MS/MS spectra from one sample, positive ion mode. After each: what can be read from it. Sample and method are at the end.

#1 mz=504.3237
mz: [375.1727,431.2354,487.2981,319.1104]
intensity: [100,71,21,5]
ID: Ion formula probably C29H47NO4P+. RT 6.1 min.
Candidates for C29H43O4P [M+NH4]+, with the chance of each: CC(C)(C)c1cc2c(c(C(C)(C)C)c1)OP(=O)(O)Oc1c(cc(C(C)(C)C)cc1C(C)(C)C)C2 0.47; something else 0.53
Peak assignments: m/z 487.2981 C29H44O4P+ loss of NH3; m/z 431.2354 C25H36O4P+ loss of C4H11N; m/z 375.1727 C21H28O4P+; m/z 319.1104 C17H20O4P+

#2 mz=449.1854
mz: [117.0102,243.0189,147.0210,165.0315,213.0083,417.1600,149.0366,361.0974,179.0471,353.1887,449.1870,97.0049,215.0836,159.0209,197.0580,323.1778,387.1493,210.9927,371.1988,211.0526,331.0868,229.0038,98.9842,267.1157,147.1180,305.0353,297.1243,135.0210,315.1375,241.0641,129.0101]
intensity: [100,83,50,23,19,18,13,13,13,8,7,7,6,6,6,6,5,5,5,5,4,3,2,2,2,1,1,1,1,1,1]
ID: Ion formula probably C20H35O7P2+. RT 6.5 min.
Peak assignments: m/z 449.1870 C20H35O7P2+ precursor; m/z 417.1600 C19H31O6P2+ loss of CH4O; m/z 387.1493 C18H29O5P2+ loss of C2H6O2; m/z 361.0974 C15H23O6P2+ loss of C5H12O; m/z 353.1887 C19H30O4P+ loss of CH5O3P; m/z 331.0868 C14H21O5P2+; m/z 323.1778 C18H28O3P+; m/z 243.0189 C6H13O6P2+; m/z 215.0836 C10H16O3P+; m/z 213.0083 C5H11O5P2+; m/z 211.0526 C10H12O3P+; m/z 210.9927 C5H9O5P2+; m/z 179.0471 C6H12O4P+; m/z 165.0315 C5H10O4P+; m/z 159.0209 C6H8O3P+; m/z 149.0366 C5H10O3P+; m/z 147.0210 C5H8O3P+; m/z 97.0049 CH6O3P+

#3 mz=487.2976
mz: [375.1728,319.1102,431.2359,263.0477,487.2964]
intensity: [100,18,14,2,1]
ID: [M+H]+ of C29H43O4P; best candidate, uncertain: CC(C)(C)c1cc2c(c(C(C)(C)C)c1)OP(=O)(O)Oc1c(cc(C(C)(C)C)cc1C(C)(C)C)C2. Class: Organic phosphoric acids and derivatives. RT 6.3 min.
Candidates for C29H43O4P [M+H]+, with the chance of each: CC(C)(C)c1cc2c(c(C(C)(C)C)c1)OP(=O)(O)Oc1c(cc(C(C)(C)C)cc1C(C)(C)C)C2 0.54; CC(C)(C)c1ccc2c(C(C)(C)C)c1Cc1c(C(C)(C)C)ccc(c1C(C)(C)C)OP(=O)(O)O2 0.04; COP1(=O)Oc2c(cc(C(C)(C)C)cc2C(C)(C)C)-c2cc(C(C)(C)C)cc(C(C)(C)C)c2O1 0.04; CC(C)(C)c1cc2c(c(C(C)(C)C)c1)Cc1c(cc(C(C)(C)C)cc1C(C)(C)C)OP(=O)(O)O2 0.04; something else 0.34
Peak assignments: m/z 487.2964 C29H44O4P+ precursor; m/z 431.2359 C25H36O4P+ loss of C4H8; m/z 375.1728 C21H28O4P+; m/z 319.1102 C17H20O4P+

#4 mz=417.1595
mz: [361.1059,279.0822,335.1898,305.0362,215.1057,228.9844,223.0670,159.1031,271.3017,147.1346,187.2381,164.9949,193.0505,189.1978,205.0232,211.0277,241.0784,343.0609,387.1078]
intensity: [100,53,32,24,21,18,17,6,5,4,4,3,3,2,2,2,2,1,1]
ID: Ion formula probably C19H31O6P2+. A better scan would help confirm this. Much of the strong signal is not assigned to this ion. RT 6.5 min.

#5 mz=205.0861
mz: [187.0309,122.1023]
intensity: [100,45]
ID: Ion formula probably C12H13O3+. A better scan would help confirm this. RT 6.4 min.

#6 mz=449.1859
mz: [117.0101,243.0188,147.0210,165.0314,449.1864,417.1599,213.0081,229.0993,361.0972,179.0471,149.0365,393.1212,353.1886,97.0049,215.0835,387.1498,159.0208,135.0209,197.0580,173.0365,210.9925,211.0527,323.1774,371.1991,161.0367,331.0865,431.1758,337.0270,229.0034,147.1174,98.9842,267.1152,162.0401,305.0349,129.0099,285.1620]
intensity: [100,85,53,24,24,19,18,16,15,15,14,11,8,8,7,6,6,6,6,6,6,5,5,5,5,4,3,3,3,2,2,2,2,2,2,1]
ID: Ion formula probably C20H35O7P2+. RT 6.2 min.
Peak assignments: m/z 449.1864 C20H35O7P2+ precursor; m/z 417.1599 C19H31O6P2+ loss of CH4O; m/z 387.1498 C18H29O5P2+ loss of C2H6O2; m/z 361.0972 C15H23O6P2+ loss of C5H12O; m/z 353.1886 C19H30O4P+ loss of CH5O3P; m/z 323.1774 C18H28O3P+; m/z 243.0188 C6H13O6P2+; m/z 229.0993 C11H18O3P+; m/z 215.0835 C10H16O3P+; m/z 213.0081 C5H11O5P2+; m/z 211.0527 C10H12O3P+; m/z 210.9925 C5H9O5P2+; m/z 179.0471 C6H12O4P+; m/z 173.0365 C7H10O3P+; m/z 165.0314 C5H10O4P+; m/z 161.0367 C6H10O3P+; m/z 159.0208 C6H8O3P+; m/z 149.0365 C5H10O3P+; m/z 147.0210 C5H8O3P+; m/z 135.0209 C4H8O3P+; m/z 97.0049 CH6O3P+

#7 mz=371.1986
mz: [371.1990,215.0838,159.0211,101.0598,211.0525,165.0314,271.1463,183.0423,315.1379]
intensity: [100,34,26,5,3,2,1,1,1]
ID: Likely metal adduct ion. RT 6.6 min.

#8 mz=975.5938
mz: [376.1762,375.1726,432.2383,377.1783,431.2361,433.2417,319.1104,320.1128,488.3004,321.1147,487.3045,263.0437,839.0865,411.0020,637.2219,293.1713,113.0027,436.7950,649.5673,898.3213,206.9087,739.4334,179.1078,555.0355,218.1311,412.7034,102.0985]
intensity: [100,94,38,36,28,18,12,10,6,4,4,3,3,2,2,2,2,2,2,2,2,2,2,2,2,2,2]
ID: Ion formula probably C58H87O8P2+. The selected precursor is its M+2 isotope peak. RT 6.1 min.

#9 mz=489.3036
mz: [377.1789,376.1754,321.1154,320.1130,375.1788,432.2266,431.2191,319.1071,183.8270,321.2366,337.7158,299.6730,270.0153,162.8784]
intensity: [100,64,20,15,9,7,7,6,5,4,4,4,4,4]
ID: Ion formula probably C29H44O4P+. The selected precursor is its M+2 isotope peak. RT 6.1 min.

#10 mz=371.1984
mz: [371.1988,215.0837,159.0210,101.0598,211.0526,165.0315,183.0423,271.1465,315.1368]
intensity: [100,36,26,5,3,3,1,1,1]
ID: Likely metal adduct ion. RT 6.5 min.

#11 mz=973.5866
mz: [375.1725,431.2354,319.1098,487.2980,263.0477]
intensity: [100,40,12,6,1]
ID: Ion formula probably C58H87O8P2+. RT 6.1 min.
Candidates for C29H43O4P [2M+H]+, with the chance of each: CC(C)(C)c1cc2c(c(C(C)(C)C)c1)OP(=O)(O)Oc1c(cc(C(C)(C)C)cc1C(C)(C)C)C2 0.30; something else 0.70
Peak assignments: m/z 487.2980 C29H44O4P+; m/z 431.2354 C25H36O4P+; m/z 375.1725 C21H28O4P+; m/z 319.1098 C17H20O4P+

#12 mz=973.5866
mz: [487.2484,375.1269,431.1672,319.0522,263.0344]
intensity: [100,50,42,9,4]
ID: Ion formula probably C58H87O8P2+. A better scan would help confirm this. RT 6.1 min.
Candidates for C29H43O4P [2M+H]+, with the chance of each: CC(C)(C)c1cc2c(c(C(C)(C)C)c1)OP(=O)(O)Oc1c(cc(C(C)(C)C)cc1C(C)(C)C)C2 0.30; something else 0.70
Peak assignments: m/z 487.2484 C31H35O5+; m/z 375.1269 C20H25O3P2+; m/z 319.0522 C19H12O3P+

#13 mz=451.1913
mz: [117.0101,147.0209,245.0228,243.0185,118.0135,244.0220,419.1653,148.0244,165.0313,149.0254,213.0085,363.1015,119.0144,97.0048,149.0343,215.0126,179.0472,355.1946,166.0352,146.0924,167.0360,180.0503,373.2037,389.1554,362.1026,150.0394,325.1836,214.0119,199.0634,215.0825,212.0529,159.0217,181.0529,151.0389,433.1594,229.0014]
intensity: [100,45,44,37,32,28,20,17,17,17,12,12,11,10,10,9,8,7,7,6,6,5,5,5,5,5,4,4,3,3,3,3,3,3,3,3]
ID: Mass differences fit CH4O to 419.1653. Small ions: 146.0924 C5H12N3O2+. RT 6.5 min.

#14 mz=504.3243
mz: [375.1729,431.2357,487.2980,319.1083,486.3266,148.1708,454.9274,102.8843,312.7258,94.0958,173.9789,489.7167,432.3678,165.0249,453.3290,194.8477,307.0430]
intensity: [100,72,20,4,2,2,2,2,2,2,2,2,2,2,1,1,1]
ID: Ion formula probably C29H47NO4P+. RT 6.3 min.
Candidates for C29H43O4P [M+NH4]+, with the chance of each: CC(C)(C)c1cc2c(c(C(C)(C)C)c1)OP(=O)(O)Oc1c(cc(C(C)(C)C)cc1C(C)(C)C)C2 0.47; something else 0.53
Peak assignments: m/z 487.2980 C29H44O4P+ loss of NH3; m/z 431.2357 C25H36O4P+ loss of C4H11N; m/z 375.1729 C21H28O4P+

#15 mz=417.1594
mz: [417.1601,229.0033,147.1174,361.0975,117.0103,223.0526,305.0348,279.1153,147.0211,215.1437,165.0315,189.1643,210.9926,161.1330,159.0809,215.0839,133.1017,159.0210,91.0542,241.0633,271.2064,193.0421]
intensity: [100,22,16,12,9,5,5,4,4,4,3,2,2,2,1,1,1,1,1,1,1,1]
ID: [M+H]+ of C19H30O6P2; best candidate, uncertain: CC(C)(C)c1ccc(OP2OCC3(COP(O)OC3)CO2)c(C(C)(C)C)c1. RT 6.4 min.
Candidates for C19H30O6P2 [M+H]+, with the chance of each: CC(C)(C)c1ccc(OP2OCC3(COP(O)OC3)CO2)c(C(C)(C)C)c1 0.58; something else 0.42
Peak assignments: m/z 417.1601 C19H31O6P2+ precursor; m/z 361.0975 C15H23O6P2+ loss of C4H8; m/z 305.0348 C11H15O6P2+; m/z 279.1153 C15H20O3P+; m/z 229.0033 C5H11O6P2+; m/z 223.0526 C11H12O3P+; m/z 215.1437 C15H19O+; m/z 215.0839 C10H16O3P+; m/z 210.9926 C5H9O5P2+; m/z 189.1643 C14H21+; m/z 161.1330 C12H17+; m/z 159.0809 C11H11O+; m/z 159.0210 C6H8O3P+; m/z 147.1174 C11H15+; m/z 147.0211 C5H8O3P+; m/z 133.1017 C10H13+; m/z 91.0542 C7H7+

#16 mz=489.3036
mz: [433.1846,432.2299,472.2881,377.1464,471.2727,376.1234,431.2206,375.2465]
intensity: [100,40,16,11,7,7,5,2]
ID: Ion formula probably C29H44O4P+. The selected precursor is its M+2 isotope peak. RT 6.1 min.

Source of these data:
Sample origin: Homo sapiens
MS platform: LTQ Velos ETD
This injection: clinical group: reference population (no known metabolic disease); method: lipidomics LC-MS/MS positive mode; material: cerebrospinal fluid
Data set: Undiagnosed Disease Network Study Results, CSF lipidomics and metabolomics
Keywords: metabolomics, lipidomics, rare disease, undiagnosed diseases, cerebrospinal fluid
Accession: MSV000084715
